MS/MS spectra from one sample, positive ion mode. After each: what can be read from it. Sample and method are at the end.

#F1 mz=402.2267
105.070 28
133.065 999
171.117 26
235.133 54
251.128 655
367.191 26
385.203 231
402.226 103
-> Best ion formula, uncertain: C23H32NO5+. Elutes at 56 s.

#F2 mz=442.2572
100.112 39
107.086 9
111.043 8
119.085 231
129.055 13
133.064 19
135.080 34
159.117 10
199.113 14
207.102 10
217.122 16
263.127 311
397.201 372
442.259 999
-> Fragment formulas: 397.201 C24H29O5+, 119.085 C9H11+. Best ion formula, uncertain: C26H36NO5+. Elutes at 56 s.

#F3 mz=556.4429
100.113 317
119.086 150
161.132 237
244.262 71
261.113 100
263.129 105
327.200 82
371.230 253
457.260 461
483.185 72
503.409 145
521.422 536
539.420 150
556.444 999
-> Best ion formula, uncertain: C28H62NO9+. A better scan would help confirm this. Elutes at 57 s.

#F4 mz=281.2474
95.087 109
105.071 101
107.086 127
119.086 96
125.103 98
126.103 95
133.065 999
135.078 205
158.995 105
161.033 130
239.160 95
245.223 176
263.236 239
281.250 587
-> Ion formula C18H33O2+; adduct and structure open. A better scan would help confirm this. Elutes at 58 s.

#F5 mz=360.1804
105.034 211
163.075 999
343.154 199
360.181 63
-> Fragment formulas: 163.075 C10H11O2+, 105.034 C7H5O+. Tentatively Di(propylene glycol) dibenzoate, CC(COCC(C)OC(=O)c1ccccc1)OC(=O)c1ccccc1 or a related isomer (C20H22O5, [M+NH4]+). Elutes at 58 s.
Ranked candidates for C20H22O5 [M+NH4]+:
Di(propylene glycol) dibenzoate, CC(COCC(C)OC(=O)c1ccccc1)OC(=O)c1ccccc1 0.40
3-(3-benzoyloxypropoxy)propyl benzoate, O=C(OCCCOCCCOC(=O)c1ccccc1)c1ccccc1 0.08
2-(2-benzoyloxypropoxy)propyl benzoate, CC(COC(=O)c1ccccc1)OCC(C)OC(=O)c1ccccc1 0.04
2-(1-benzoyloxypropan-2-yloxy)propyl benzoate, CC(COC(=O)c1ccccc1)OC(C)COC(=O)c1ccccc1 0.03
something else 0.45

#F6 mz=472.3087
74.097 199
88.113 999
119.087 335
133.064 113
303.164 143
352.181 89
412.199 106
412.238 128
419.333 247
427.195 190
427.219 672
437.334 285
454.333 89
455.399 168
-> By mass alone: 88.113 C5H14N+, 74.097 C4H12N+. Elutes at 59 s.

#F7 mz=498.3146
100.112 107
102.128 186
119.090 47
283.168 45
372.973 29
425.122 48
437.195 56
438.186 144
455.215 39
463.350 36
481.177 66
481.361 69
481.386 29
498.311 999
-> By mass alone: 102.128 C6H16N+, 100.112 C6H14N+. Elutes at 59 s.

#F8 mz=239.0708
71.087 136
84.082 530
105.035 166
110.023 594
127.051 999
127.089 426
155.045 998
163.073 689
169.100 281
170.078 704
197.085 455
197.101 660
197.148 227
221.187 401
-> Not annotated. Elutes at 60 s.

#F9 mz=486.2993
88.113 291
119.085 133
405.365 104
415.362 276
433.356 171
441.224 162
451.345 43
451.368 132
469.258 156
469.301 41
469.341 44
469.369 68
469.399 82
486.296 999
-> By mass alone: 88.113 C5H14N+. Elutes at 61 s.

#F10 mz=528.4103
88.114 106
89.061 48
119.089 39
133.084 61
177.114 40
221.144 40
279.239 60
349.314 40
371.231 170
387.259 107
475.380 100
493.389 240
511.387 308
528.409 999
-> Ion formula C26H58NO9+; adduct and structure open. A better scan would help confirm this. Elutes at 62 s.

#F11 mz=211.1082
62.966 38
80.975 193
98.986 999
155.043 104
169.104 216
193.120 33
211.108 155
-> Ion formula C8H20O4P+; adduct and structure open. A better scan would help confirm this. Elutes at 63 s.

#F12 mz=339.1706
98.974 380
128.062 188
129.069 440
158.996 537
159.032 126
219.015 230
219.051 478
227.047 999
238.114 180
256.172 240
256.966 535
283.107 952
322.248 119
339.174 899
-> Precursor loses C4H8 to 283.107. Elutes at 63 s.

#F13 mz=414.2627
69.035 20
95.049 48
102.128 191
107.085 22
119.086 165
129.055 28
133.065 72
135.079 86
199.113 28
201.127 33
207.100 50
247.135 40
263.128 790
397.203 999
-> By mass alone: 119.086 C9H11+, 102.128 C6H16N+. Elutes at 64 s.

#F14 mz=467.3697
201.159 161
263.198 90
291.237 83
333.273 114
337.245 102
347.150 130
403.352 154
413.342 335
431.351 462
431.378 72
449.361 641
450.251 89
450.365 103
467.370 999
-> Precursor loses H2O to 449.361. Elutes at 64 s.

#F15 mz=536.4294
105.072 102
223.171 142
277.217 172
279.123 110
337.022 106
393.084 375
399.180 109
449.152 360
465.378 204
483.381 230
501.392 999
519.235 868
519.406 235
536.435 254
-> Best ion formula, uncertain: C32H58NO5+. A better scan would help confirm this. Elutes at 65 s.

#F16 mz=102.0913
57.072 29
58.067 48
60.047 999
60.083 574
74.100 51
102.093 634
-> Best ion formula, uncertain: C5H12NO+. Elutes at 65 s.

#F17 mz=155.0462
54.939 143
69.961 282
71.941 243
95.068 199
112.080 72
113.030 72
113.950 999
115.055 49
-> Reads as inorganic or metal-containing ion. Elutes at 65 s.

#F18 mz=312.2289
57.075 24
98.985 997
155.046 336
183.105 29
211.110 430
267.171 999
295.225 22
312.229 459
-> Peaks explained: 211.110 C8H20O4P+, 98.985 H4O4P+. Ion C14H35NO4P+, likely [M+NH4]+ of C14H31O4P; structure open. Class: Organic phosphoric acids and derivatives. Elutes at 66 s.
Ranked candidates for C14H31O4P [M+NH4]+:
dibutyl hexyl phosphate, CCCCCCOP(=O)(OCCCC)OCCCC 0.11
butyl ethyl octyl phosphate, CCCCCCCCOP(=O)(OCC)OCCCC 0.04
something else 0.85

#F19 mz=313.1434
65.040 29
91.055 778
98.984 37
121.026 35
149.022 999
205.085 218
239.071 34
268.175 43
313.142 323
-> Ion formula C19H21O4+; adduct and structure open. A better scan would help confirm this. Elutes at 66 s.

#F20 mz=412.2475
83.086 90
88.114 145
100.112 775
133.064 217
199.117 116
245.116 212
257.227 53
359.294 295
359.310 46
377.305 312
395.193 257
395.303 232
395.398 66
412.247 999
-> By mass alone: 100.112 C6H14N+, 83.086 C6H11+. Elutes at 67 s.

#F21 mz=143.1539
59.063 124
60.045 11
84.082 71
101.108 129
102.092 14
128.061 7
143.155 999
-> Ion C8H19N2+, likely [M+H]+ of C8H18N2; structure open. Elutes at 68 s.

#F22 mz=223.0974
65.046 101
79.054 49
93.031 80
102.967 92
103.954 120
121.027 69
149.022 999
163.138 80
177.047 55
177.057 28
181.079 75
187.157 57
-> Ion formula C12H15O4+; adduct and structure open. Some main peaks are unassigned, so the spectrum may be mixed. Elutes at 68 s.

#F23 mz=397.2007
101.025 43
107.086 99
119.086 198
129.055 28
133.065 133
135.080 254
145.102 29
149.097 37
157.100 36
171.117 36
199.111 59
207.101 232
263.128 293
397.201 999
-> Best ion formula, uncertain: C24H29O5+. Elutes at 69 s.
Ranked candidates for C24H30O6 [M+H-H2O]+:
Dimethyldibenzylidene sorbitol, Cc1ccc(C2OC3COC(c4ccc(C)c(C)c4)OC3C(C(O)CO)O2)cc1C 0.10
Cc1cc(C)cc(C2OC3COC(c4cc(C)cc(C)c4)OC3C(C(O)CO)O2)c1 0.03
something else 0.87

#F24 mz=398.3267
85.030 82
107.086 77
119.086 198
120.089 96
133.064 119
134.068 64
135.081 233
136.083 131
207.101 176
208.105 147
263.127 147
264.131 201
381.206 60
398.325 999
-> Assigned ions: 207.101 C12H15O3+, 135.081 C9H11O+, 119.086 C9H11+, 107.086 C8H11+. Best ion formula, uncertain: C23H44NO4+. Elutes at 69 s.

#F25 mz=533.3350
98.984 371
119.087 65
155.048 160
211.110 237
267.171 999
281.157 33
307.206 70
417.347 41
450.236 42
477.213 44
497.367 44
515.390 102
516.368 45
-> Assigned ions: 307.206 C15H32O4P+, 211.110 C8H20O4P+, 98.984 H4O4P+. Ion formula C24H55O8P2+; adduct and structure open. Elutes at 69 s.

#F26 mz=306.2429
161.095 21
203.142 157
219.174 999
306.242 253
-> Ion formula C19H32NO2+; adduct and structure open. Class: Benzene and substituted derivatives. A better scan would help confirm this. Elutes at 71 s.

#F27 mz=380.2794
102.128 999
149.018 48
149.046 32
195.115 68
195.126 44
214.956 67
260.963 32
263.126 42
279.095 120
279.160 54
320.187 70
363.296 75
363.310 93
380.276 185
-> Main product ions: 279.160 C16H23O4+, 102.128 C6H16N+. Best ion formula, uncertain: C22H38NO4+. Elutes at 71 s.
Ranked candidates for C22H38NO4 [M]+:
CCC(C)(C)C(O)(C(=O)OCC[N+](CC)(CC)CC)c1ccc(OC)cc1 0.18
something else 0.82

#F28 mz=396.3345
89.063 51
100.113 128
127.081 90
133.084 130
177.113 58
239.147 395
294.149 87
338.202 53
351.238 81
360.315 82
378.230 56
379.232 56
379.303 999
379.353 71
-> Best ion formula, uncertain: C20H46NO6+. A better scan would help confirm this. Elutes at 71 s.

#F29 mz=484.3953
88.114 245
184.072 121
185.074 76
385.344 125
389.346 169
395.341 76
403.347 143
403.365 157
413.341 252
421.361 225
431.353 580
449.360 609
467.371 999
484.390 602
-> Precursor loses NH3 to 467.371, H2O + NH3 to 449.360. Elutes at 72 s.

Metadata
Organism or sample type: Homo sapiens
Study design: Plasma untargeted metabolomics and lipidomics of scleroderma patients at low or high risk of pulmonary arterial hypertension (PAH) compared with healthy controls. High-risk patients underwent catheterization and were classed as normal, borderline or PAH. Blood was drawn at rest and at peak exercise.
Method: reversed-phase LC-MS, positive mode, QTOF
Material: plasma
Treatment: rest
Clinical group: healthy control
Data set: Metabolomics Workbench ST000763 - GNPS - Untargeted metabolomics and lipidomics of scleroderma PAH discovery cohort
